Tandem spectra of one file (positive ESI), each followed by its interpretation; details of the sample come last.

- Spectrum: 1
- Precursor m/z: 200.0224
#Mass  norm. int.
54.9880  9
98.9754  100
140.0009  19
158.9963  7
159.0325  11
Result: Reads as calcium adduct ion (CaC6H10NO4+). Confidence 0.80. Observed at 1099 s.

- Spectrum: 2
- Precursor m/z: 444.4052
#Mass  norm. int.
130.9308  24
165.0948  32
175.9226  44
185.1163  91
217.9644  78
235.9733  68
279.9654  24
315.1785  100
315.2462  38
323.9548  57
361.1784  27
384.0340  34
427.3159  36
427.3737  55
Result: Tentative composition C26H54NO4+. Some main peaks are unassigned, so the spectrum may be mixed. Observed at 1116 s.

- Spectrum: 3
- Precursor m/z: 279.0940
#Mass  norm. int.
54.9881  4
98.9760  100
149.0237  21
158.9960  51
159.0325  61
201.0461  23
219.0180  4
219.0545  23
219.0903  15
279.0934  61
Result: Likely metal adduct ion. Confidence 0.62. Observed at 1127 s.

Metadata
Source given for the study: Homo sapiens
Data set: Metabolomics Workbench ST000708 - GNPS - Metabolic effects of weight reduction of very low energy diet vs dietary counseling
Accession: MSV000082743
